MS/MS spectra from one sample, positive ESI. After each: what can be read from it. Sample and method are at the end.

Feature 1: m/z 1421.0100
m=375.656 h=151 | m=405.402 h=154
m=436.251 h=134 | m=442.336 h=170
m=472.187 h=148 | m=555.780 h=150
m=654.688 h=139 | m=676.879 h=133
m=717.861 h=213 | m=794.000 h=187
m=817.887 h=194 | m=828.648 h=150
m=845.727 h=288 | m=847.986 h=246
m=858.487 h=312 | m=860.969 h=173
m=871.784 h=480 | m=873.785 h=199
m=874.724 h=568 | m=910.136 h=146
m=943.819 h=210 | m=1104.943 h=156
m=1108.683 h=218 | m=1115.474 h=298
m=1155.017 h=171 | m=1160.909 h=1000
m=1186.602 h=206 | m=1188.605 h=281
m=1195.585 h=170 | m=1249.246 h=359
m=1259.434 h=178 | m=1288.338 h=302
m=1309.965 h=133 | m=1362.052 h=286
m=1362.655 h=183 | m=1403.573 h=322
Ion formula probably C77H148NO17P2+. This ion alone may not settle the call. Some main peaks are unassigned, so the spectrum may be mixed. It comes off at 66.8 min.

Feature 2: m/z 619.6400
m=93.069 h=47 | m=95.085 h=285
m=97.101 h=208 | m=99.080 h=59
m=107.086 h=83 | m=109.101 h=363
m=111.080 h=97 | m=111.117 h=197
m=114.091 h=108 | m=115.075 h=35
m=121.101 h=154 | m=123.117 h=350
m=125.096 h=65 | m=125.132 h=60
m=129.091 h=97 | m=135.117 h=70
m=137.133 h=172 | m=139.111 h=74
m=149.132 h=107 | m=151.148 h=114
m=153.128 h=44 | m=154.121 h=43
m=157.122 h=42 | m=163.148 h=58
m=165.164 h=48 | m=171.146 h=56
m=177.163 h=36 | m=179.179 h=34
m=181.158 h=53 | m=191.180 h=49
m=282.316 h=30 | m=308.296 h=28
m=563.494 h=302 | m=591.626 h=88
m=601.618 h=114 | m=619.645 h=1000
Likely formula C42H82O2 ([M+H]+, ion C42H83O2+). It comes off at 66.9 min.
Fragment ions: m/z 93.069 C7H9+; m/z 95.085 C7H11+; m/z 97.101 C7H13+; m/z 99.080 C6H11O+; m/z 107.086 C8H11+; m/z 109.101 C8H13+; m/z 111.080 C7H11O+; m/z 111.117 C8H15+; m/z 115.075 C6H11O2+; m/z 121.101 C9H13+; m/z 123.117 C9H15+; m/z 125.096 C8H13O+; m/z 125.132 C9H17+; m/z 129.091 C7H13O2+; m/z 135.117 C10H15+; m/z 137.133 C10H17+; m/z 139.111 C9H15O+; m/z 149.132 C11H17+; m/z 151.148 C11H19+; m/z 153.128 C10H17O+; m/z 157.122 C9H17O2+; m/z 163.148 C12H19+; m/z 165.164 C12H21+; m/z 177.163 C13H21+; m/z 179.179 C13H23+; m/z 181.158 C12H21O+; m/z 191.180 C14H23+; m/z 619.645 C42H83O2+ precursor

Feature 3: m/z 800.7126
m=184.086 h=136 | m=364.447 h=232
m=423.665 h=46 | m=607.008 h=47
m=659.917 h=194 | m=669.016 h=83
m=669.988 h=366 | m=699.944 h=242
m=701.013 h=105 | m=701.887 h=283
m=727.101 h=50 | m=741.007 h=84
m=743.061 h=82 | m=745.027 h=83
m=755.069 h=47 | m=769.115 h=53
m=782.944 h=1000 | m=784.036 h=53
Ion formula probably C51H94NO5+. This scan alone may not settle the call. Some main peaks are unassigned, so the spectrum may be mixed. It comes off at 66.2 min.

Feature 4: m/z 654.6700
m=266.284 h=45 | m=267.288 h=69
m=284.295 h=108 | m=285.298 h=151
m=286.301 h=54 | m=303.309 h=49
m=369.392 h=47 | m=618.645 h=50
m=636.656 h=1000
Reads as inorganic or metal-containing ion. This scan alone may not settle the call. It comes off at 66.5 min.

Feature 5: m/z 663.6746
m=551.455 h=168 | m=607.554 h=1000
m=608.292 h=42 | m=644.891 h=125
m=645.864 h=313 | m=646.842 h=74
Ion formula probably C43H87N2O2+. This ion alone may not settle the call. It comes off at 66.6 min.

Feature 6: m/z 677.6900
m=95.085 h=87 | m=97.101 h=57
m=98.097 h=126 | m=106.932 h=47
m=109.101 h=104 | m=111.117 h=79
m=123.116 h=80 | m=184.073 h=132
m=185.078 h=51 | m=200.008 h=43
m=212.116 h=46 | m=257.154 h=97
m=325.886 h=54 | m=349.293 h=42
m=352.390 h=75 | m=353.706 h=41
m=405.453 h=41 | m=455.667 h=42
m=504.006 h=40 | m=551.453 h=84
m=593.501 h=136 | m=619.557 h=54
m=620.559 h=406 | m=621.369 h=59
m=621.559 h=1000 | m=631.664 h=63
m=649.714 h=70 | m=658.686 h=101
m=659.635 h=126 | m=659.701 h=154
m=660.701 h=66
Low-mass fragments fit 111.117 C8H15+, 109.101 C8H13+, 98.097 C6H12N+, 97.101 C7H13+, 95.085 C7H11+. It comes off at 66.9 min.

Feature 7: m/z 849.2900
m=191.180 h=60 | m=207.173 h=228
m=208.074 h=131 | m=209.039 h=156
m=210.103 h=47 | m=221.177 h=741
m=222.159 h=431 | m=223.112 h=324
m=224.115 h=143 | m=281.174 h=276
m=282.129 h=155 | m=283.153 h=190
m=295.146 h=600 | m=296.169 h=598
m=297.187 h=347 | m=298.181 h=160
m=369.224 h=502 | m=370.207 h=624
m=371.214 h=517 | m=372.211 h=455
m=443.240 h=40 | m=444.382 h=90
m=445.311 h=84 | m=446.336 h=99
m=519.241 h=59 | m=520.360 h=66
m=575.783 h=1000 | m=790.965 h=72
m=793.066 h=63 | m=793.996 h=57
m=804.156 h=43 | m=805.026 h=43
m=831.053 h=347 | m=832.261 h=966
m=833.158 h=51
Reads as siloxane background ion. This scan alone may not settle the call. It comes off at 66.7 min.

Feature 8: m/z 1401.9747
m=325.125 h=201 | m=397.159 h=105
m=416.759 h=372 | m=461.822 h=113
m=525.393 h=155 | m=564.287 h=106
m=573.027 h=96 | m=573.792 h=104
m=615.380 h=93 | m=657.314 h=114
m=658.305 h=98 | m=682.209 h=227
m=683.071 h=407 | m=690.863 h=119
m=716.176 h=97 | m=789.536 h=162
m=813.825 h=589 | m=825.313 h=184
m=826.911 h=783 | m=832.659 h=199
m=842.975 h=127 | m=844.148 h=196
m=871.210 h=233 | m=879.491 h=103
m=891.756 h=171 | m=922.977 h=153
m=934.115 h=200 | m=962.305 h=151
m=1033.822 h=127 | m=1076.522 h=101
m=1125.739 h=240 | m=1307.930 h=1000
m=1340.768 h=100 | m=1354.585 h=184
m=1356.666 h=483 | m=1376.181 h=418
Ion formula probably C77H143O17P2+. This ion alone may not settle the call. Some main peaks are unassigned, so the spectrum may be mixed. It comes off at 66.3 min.

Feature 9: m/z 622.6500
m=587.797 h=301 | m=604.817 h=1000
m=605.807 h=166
Ion formula probably C41H84NO2+. This scan alone may not settle the call. It comes off at 66.6 min.

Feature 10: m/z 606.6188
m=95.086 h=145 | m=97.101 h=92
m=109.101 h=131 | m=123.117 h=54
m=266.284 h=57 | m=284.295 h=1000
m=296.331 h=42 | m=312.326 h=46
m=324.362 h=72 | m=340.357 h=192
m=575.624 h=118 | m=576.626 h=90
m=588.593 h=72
Ion formula probably C40H80NO2+. It comes off at 66.5 min.
Fragment ions: m/z 95.086 C7H11+; m/z 97.101 C7H13+; m/z 109.101 C8H13+; m/z 123.117 C9H15+; m/z 266.284 C18H36N+; m/z 284.295 C18H38NO+; m/z 296.331 C20H42N+; m/z 312.326 C20H42NO+; m/z 324.362 C22H46N+; m/z 340.357 C22H46NO+
Chance of each structure for C40H79NO2 [M+H]+: N-octadecanoyldocosanamide, CCCCCCCCCCCCCCCCCCCCCC(=O)NC(=O)CCCCCCCCCCCCCCCCC (0.14); N-[(E,2S,3R)-3-hydroxyoctadec-4-en-2-yl]docosanamide, CCCCCCCCCCCCCC=CC(O)C(C)NC(=O)CCCCCCCCCCCCCCCCCCCCC (0.06); CCCCCCCCCCCCCC=CCC(CO)NC(=O)CCCCCCCCCCCCCCCCCCCCC (in silico) (0.03); something else (0.77)

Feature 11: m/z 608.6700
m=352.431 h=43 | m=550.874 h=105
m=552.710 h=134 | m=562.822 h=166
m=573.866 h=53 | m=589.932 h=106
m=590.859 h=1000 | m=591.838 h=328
Ion formula probably C41H86NO+. This scan alone may not settle the call. It comes off at 66.6 min.

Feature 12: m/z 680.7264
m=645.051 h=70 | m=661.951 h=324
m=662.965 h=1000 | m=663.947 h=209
Reads as inorganic or metal-containing ion. It comes off at 66.3 min.

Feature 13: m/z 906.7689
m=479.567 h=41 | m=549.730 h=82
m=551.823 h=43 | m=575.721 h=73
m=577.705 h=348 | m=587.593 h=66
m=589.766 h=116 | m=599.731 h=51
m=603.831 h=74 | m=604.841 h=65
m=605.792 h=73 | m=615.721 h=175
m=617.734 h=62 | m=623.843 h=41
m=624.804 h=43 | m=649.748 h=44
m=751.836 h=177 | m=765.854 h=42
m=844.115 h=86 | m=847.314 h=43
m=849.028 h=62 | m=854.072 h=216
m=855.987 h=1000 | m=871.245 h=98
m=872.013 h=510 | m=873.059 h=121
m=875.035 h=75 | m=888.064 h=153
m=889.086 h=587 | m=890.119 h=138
Reads as siloxane background ion. This scan alone may not settle the call. It comes off at 66.4 min.

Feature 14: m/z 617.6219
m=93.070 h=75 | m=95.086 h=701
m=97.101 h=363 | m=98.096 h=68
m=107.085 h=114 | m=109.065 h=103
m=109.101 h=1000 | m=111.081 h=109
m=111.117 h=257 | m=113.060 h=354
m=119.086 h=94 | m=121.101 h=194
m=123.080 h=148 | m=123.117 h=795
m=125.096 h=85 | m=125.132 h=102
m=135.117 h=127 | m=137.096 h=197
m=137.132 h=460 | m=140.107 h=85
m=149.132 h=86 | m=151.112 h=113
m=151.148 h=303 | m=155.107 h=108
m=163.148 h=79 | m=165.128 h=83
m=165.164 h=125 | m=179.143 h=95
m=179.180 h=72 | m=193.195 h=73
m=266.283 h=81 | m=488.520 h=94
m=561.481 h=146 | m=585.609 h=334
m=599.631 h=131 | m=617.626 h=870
Low-mass fragments fit 165.164 C12H21+, 163.148 C12H19+, 151.148 C11H19+, 149.132 C11H17+, 137.132 C10H17+, 135.117 C10H15+, 125.132 C9H17+, 123.117 C9H15+, 121.101 C9H13+, 119.086 C9H11+, 111.117 C8H15+, 109.101 C8H13+, 107.085 C8H11+, 98.096 C6H12N+, 97.101 C7H13+, 95.086 C7H11+, 93.070 C7H9+. Formula candidates: C42H81O2+ 0.50. It comes off at 66.3 min.

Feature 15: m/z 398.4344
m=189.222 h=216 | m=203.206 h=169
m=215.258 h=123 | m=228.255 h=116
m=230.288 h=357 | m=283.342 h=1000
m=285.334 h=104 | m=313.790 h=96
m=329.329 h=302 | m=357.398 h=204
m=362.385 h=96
The ion is C26H56NO+. This scan alone may not settle the call. Some main peaks are unassigned, so the spectrum may be mixed. It comes off at 66.5 min.

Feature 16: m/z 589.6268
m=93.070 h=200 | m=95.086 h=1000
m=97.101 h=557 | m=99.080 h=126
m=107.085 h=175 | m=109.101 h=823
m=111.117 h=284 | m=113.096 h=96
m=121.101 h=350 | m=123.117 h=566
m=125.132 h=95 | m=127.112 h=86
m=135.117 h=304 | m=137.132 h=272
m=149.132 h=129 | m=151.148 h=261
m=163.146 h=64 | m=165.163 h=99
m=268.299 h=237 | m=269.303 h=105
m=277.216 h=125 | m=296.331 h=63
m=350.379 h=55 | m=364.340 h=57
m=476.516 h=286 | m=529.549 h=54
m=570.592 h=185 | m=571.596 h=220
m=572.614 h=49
Low-mass fragments fit 151.148 C11H19+, 149.132 C11H17+, 137.132 C10H17+, 135.117 C10H15+, 125.132 C9H17+, 123.117 C9H15+, 121.101 C9H13+, 111.117 C8H15+, 109.101 C8H13+, 107.085 C8H11+, 97.101 C7H13+, 95.086 C7H11+, 93.070 C7H9+. Formula candidates: C41H81O+ 0.48. It comes off at 66.6 min.

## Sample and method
Organism: Homo sapiens
Instrument: LTQ Orbitrap Velos
Study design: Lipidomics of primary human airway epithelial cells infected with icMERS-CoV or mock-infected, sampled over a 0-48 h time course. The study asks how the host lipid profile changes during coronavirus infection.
Sample: time: 36 h; treatment: mock infection; material: primary human airway epithelial cells; method: lipidomics LC-MS/MS positive mode, HSS T3 column, LTQ Orbitrap Velos
Data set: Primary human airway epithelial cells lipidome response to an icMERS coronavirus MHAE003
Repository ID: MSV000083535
